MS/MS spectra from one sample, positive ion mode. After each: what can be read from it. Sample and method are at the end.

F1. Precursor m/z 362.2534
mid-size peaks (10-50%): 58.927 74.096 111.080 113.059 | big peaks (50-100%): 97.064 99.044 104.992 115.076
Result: Ion formula probably C18H36NO6+. (p = 0.81) The spectrum may be mixed. tR 28.0 min. CE 30.
Annotated peaks: m/z 74.096 C4H12N+; m/z 97.064 C6H9O+; m/z 99.044 C5H7O2+; m/z 111.080 C7H11O+; m/z 113.059 C6H9O2+; m/z 115.076 C6H11O2+

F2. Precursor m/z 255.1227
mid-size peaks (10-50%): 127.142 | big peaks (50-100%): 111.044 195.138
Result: Ion formula probably C13H19O5+. A better scan would help confirm this. (p = 0.86) The spectrum may be mixed. tR 28.1 min. CE 30.
Annotated peaks: m/z 111.044 C6H7O2+

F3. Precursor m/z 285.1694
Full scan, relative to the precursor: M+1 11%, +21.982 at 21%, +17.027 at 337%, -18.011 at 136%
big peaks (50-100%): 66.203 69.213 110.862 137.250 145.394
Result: Ion formula probably C15H25O5+. Another ion of the same compound would help confirm this. Much of the strong signal is not assigned to this ion. tR 28.0 min. CE 30.

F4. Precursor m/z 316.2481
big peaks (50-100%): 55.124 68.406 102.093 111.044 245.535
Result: Ion formula C17H34NO4+; adduct and structure open. A better scan would help confirm this. The spectrum may be mixed. tR 27.9 min. CE 30.

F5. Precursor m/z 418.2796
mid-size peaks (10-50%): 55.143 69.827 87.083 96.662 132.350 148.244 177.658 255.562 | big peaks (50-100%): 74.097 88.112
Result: Ion formula probably C21H40NO7+. Much of the strong signal is not assigned to this ion. The spectrum may be mixed. tR 28.0 min. CE 30.

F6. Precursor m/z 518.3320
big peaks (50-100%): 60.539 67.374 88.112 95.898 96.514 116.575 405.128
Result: Ion formula probably C26H48NO9+. Much of the strong signal is not assigned to this ion. The spectrum may be mixed. tR 27.9 min. CE 30.

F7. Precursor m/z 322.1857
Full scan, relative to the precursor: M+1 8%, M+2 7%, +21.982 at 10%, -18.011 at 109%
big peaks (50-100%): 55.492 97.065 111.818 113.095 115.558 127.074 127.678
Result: Ion formula probably C14H28NO7+. Another ion of the same compound would help confirm this. tR 28.0 min. CE 30.

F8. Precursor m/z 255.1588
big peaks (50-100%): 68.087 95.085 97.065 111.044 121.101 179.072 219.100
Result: Ion formula probably C14H23O4+. A better scan would help confirm this. (p = 0.85) The spectrum may be mixed. tR 28.0 min. CE 30.
Annotated peaks: m/z 95.085 C7H11+; m/z 97.065 C6H9O+; m/z 111.044 C6H7O2+; m/z 121.101 C9H13+

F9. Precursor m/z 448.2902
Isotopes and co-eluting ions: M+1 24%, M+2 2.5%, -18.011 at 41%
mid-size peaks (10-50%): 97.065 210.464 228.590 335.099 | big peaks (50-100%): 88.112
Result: Ion formula C22H42NO8+; adduct and structure open. A better scan would help confirm this. (p = 0.91). tR 28.0 min. CE 30.
Annotated peaks: m/z 97.065 C6H9O+

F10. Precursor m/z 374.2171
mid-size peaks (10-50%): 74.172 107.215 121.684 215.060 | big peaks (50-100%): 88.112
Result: Ion formula probably C18H32NO7+. A better scan would help confirm this. Much of the strong signal is not assigned to this ion. The spectrum may be mixed. tR 28.0 min. CE 30.

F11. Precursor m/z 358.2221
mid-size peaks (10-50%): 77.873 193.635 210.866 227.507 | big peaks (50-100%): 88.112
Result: Ion formula probably C18H32NO6+. A better scan would help confirm this. Much of the strong signal is not assigned to this ion. The spectrum may be mixed. tR 28.0 min. CE 30.

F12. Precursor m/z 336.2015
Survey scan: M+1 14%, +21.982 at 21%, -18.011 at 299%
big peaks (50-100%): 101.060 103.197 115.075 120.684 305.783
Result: Ion formula C15H30NO7+; adduct and structure open. (p = 0.95). tR 28.1 min. CE 30.
Annotated peaks: m/z 101.060 C5H9O2+; m/z 115.075 C6H11O2+

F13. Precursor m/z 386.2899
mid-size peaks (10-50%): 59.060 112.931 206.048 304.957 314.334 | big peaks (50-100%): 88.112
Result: Ion formula probably C21H40NO5+. Much of the strong signal is not assigned to this ion. The spectrum may be mixed. tR 28.0 min. CE 30.

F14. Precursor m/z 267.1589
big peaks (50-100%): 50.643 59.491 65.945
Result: Ion formula probably C15H23O4+. A better scan would help confirm this. Much of the strong signal is not assigned to this ion. The spectrum may be mixed. tR 28.0 min. CE 30.

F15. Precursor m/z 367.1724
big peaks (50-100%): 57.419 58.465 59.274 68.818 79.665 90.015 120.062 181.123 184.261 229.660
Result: Ion formula C17H28NaO7+; adduct and structure open. Another ion of the same compound would help confirm this. Much of the strong signal is not assigned to this ion. The spectrum may be mixed. tR 28.0 min. CE 30.

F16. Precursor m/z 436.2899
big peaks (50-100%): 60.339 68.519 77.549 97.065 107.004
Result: Ion formula probably C21H42NO8+. Another ion of the same compound would help confirm this. Much of the strong signal is not assigned to this ion. The spectrum may be mixed. tR 28.1 min. CE 30.

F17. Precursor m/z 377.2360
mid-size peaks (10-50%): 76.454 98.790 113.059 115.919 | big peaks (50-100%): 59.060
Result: Ion formula probably C18H34NO7+. What was isolated is the M+1 isotope of that ion. The spectrum may be mixed. tR 28.0 min. CE 30.

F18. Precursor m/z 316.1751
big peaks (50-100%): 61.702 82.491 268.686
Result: Ion formula probably C15H26NO6+. A better scan would help confirm this. Much of the strong signal is not assigned to this ion. The spectrum may be mixed. tR 27.9 min. CE 30.

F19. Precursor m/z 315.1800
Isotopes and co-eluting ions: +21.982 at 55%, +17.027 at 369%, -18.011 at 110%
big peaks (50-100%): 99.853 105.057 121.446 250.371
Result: Ion formula probably C16H27O6+. Another ion of the same compound would help confirm this. Much of the strong signal is not assigned to this ion. tR 27.9 min. CE 30.

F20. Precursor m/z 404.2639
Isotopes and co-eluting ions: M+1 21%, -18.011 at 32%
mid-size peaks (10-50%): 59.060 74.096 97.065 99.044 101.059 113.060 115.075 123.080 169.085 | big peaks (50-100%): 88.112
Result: Ion formula probably C20H38NO7+. A better scan would help confirm this. (p = 0.85). tR 28.1 min. CE 30.
Annotated peaks: m/z 74.096 C4H12N+; m/z 88.112 C5H14N+; m/z 97.065 C6H9O+; m/z 99.044 C5H7O2+; m/z 101.059 C5H9O2+; m/z 113.060 C6H9O2+; m/z 115.075 C6H11O2+; m/z 123.080 C8H11O+; m/z 169.085 C9H13O3+

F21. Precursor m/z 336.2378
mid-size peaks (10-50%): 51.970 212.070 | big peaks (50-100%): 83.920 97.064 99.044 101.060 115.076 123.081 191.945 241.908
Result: Ion formula probably C16H34NO6+. (p = 0.81) The spectrum may be mixed. tR 28.0 min. CE 30.
Annotated peaks: m/z 97.064 C6H9O+; m/z 99.044 C5H7O2+; m/z 101.060 C5H9O2+; m/z 115.076 C6H11O2+; m/z 123.081 C8H11O+

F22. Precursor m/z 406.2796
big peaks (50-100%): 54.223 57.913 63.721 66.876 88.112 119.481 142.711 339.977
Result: Ion formula probably C20H40NO7+. A better scan would help confirm this. Much of the strong signal is not assigned to this ion. The spectrum may be mixed. tR 27.9 min. CE 30.

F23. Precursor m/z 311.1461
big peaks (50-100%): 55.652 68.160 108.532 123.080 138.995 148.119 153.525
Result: Ion formula probably C14H24NaO6+. Another ion of the same compound would help confirm this. Much of the strong signal is not assigned to this ion. The spectrum may be mixed. tR 27.9 min. CE 30.

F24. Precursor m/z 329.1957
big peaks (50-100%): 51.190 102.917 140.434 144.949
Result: Ion formula probably C17H29O6+. Another ion of the same compound would help confirm this. Much of the strong signal is not assigned to this ion. The spectrum may be mixed. tR 28.0 min. CE 30.

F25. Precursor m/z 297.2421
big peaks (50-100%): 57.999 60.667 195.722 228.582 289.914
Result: Ion formula C18H33O3+; adduct and structure open. A better scan would help confirm this. Much of the strong signal is not assigned to this ion. The spectrum may be mixed. tR 28.0 min. CE 30.

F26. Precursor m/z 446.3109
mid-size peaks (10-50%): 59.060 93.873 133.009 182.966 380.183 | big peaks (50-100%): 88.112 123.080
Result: Small ions: 123.080 C8H11O+, 88.112 C5H14N+, 59.060 C2H7N2+. Formula candidates: C23H44NO7+ (41% of fragment height). The spectrum may be mixed. tR 28.0 min. CE 30.

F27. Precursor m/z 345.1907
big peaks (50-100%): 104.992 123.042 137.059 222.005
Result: Ion formula probably C17H29O7+. Another ion of the same compound would help confirm this. Much of the strong signal is not assigned to this ion. The spectrum may be mixed. tR 28.0 min. CE 30.

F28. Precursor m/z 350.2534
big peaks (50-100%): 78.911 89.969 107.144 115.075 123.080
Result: Ion formula probably C17H36NO6+. Much of the strong signal is not assigned to this ion. The spectrum may be mixed. tR 28.0 min. CE 30.

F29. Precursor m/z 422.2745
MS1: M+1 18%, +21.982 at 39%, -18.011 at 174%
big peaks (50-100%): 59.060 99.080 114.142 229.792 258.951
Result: Ion formula probably C20H40NO8+. Another ion of the same compound would help confirm this. Much of the strong signal is not assigned to this ion. tR 28.0 min. CE 30.

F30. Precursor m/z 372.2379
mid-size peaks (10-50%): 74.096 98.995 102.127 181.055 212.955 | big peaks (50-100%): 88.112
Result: Ion formula probably C19H34NO6+. A better scan would help confirm this. (p = 0.88) The spectrum may be mixed. tR 28.1 min. CE 30.
Annotated peaks: m/z 74.096 C4H12N+; m/z 88.112 C5H14N+; m/z 98.995 C3HNO3+•; m/z 102.127 C6H16N+

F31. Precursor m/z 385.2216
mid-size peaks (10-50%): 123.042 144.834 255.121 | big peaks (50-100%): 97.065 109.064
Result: Ion formula probably C20H33O7+. Another ion of the same compound would help confirm this. (p = 0.67) The spectrum may be mixed. tR 28.1 min. CE 30.
Annotated peaks: m/z 97.065 C6H9O+; m/z 109.064 C7H9O+

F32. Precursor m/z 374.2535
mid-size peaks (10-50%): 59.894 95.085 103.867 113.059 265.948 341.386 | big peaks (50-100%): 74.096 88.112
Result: Ion formula probably C19H36NO6+. (p = 0.58) The spectrum may be mixed. tR 27.9 min. CE 30.
Annotated peaks: m/z 74.096 C4H12N+; m/z 88.112 C5H14N+; m/z 95.085 C7H11+; m/z 113.059 C6H9O2+

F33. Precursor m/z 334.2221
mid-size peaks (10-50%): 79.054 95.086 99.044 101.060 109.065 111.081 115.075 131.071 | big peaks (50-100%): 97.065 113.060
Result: Ion C16H32NO6+, likely [M+NH4]+ of C16H28O6; structure open. (p = 0.75) The spectrum may be mixed. tR 27.9 min. CE 30.
Annotated peaks: m/z 79.054 C6H7+; m/z 95.086 C7H11+; m/z 97.065 C6H9O+; m/z 99.044 C5H7O2+; m/z 101.060 C5H9O2+; m/z 109.065 C7H9O+; m/z 111.081 C7H11O+; m/z 113.060 C6H9O2+; m/z 115.075 C6H11O2+; m/z 131.071 C6H11O3+

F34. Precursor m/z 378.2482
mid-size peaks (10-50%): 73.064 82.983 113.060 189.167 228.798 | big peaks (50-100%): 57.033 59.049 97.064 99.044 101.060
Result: Ion C18H36NO7+, likely [M+NH4]+ of C18H32O7; structure open. (p = 0.70) The spectrum may be mixed. tR 28.0 min. CE 30.
Annotated peaks: m/z 57.033 C3H5O+; m/z 59.049 C3H7O+; m/z 73.064 C4H9O+; m/z 97.064 C6H9O+; m/z 99.044 C5H7O2+; m/z 101.060 C5H9O2+; m/z 113.060 C6H9O2+

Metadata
Source: Caenorhabditis elegans
Mass spectrometer: Thermo Orbitrap ID-X Tribrid
Sample: material: whole worms (day 1 adults); method: positive mode lipidomics, C18; genotype: wild type; time: day 1 adult; medium: NGM plates with OP50, 51 mM NaCl; chromatography: Reversed phase; Thermo Accucore Vanquish C18+ UHPLC (100 x 2.1mm, 1.5um)
Title: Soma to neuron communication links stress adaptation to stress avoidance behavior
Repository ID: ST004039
